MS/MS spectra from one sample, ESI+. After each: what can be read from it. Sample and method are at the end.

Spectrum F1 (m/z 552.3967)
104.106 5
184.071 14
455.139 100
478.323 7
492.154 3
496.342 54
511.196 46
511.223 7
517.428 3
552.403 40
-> Tentative composition C28H59NO7P+. Much of the strong signal is not assigned to this ion. Retention 118 s.

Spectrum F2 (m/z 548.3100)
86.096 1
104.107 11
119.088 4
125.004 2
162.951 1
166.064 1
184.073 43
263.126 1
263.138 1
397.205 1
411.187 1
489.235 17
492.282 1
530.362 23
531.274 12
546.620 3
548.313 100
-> Mass differences fit C3H9N to 489.235. Fragments with one fitting formula: 104.107 C5H14NO+. Commonly read as 104.107 (choline), though other structures fit. Retention 110 s.

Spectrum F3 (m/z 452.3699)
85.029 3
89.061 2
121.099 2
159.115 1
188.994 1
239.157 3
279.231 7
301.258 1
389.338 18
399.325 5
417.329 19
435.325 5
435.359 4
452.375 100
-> Fragments with one fitting formula: 89.061 C4H9O2+, 85.029 C4H5O2+. Retention 104 s.

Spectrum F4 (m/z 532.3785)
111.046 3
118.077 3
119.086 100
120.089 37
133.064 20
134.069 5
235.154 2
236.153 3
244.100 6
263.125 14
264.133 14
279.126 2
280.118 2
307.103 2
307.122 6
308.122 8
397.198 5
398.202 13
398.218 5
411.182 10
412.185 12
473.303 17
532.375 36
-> Mass differences fit C3H9N to 473.303. Fragments with one fitting formula: 119.086 C9H11+. Retention 165 s.

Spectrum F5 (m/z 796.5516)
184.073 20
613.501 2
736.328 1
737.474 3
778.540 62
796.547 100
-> C44H79NO9P+; most likely C44H78NO9P as [M+H]+. No structure assigned. Retention 239 s.
Peak assignments: 184.073 C5H15NO4P+ | 737.474 C41H70O9P+ (C3H9N lost) | 778.540 C44H77NO8P+ (H2O lost) | 796.547 precursor

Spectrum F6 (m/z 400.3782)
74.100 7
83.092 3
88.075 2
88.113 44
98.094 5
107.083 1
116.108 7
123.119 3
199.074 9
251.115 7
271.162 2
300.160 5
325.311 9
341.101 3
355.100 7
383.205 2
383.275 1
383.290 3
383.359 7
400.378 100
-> Tentative composition C24H50NO3+. A better scan would help confirm this. Retention 253 s.
Peak assignments: 88.075 C4H10NO+ | 88.113 C5H14N+ | 116.108 C6H14NO+ | 325.311 C21H41O2+ (C3H9NO lost) | 400.378 precursor

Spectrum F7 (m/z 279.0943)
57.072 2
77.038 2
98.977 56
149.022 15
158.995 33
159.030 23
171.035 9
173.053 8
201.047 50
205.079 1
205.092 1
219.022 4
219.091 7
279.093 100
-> Composition C18H16OP+; not identified further. Retention 258 s.

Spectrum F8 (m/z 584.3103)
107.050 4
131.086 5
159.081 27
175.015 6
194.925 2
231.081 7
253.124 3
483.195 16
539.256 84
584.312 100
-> Mass differences fit C2H7N to 539.256. Fragments with one fitting formula: 131.086 C10H11+. Retention 171 s.

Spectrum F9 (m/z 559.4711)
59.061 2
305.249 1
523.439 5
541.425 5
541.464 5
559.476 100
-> Tentative composition C36H63O4+. This ion alone may not settle the call. Retention 235 s.

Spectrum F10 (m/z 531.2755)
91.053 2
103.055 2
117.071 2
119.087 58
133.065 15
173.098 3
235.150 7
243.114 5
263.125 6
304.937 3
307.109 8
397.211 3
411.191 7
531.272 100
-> Tentative composition C33H39O6+. This ion alone may not settle the call. Retention 181 s.
Peak assignments: 119.087 C9H11+ | 133.065 C9H9O+ | 173.098 C12H13O+ | 235.150 C18H19+ | 531.272 precursor

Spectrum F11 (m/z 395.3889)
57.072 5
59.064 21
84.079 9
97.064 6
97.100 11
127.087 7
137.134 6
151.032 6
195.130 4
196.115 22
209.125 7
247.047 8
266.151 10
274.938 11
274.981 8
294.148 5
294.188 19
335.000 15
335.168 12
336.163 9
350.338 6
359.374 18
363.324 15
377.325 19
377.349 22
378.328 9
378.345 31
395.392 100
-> Tentative composition C26H51O2+. This ion alone may not settle the call. Retention 225 s.

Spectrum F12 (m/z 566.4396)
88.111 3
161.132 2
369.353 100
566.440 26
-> [M+NH4]+ of C33H56O6; a weak lead is cholesteryl galactoside, CC(C)CCCC(C)C1CCC2C3CC=C4CC(OC5OC(CO)C(O)C(O)C5O)CCC4(C)C3CCC12C or something close to it. Likely class: Steroids and steroid derivatives. Retention 250 s.
Ranked candidates for C33H56O6 [M+NH4]+: cholesteryl galactoside, CC(C)CCCC(C)C1CCC2C3CC=C4CC(OC5OC(CO)C(O)C(O)C5O)CCC4(C)C3CCC12C 0.66 | none of these 0.34
Peak assignments: 369.353 C27H45+ | 566.440 precursor

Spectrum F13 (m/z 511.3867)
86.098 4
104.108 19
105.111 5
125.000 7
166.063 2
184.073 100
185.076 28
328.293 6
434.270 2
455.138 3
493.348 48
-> C25H56N2O6P+; most likely C25H52NO6P as [M+NH4]+. No structure assigned. Likely class: Glycerophospholipids. Retention 117 s.
Peak assignments: 104.108 C5H14NO+ | 125.000 C2H6O4P+ | 184.073 C5H15NO4P+

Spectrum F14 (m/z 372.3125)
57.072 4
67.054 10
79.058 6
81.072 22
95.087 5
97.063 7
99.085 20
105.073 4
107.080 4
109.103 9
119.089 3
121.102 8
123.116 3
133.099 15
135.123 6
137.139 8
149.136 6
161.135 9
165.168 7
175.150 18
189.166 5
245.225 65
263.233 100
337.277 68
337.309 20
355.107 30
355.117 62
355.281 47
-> Tentative composition C21H42NO4+. A better scan would help confirm this. Much of the strong signal is not assigned to this ion. Retention 137 s.

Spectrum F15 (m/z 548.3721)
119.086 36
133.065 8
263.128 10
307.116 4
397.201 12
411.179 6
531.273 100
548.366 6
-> Composition C28H55NO7P+; not identified further. Much of the strong signal is not assigned to this ion. Retention 120 s.

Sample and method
Method: positive ion mode
Run type: pooled QC
Dataset: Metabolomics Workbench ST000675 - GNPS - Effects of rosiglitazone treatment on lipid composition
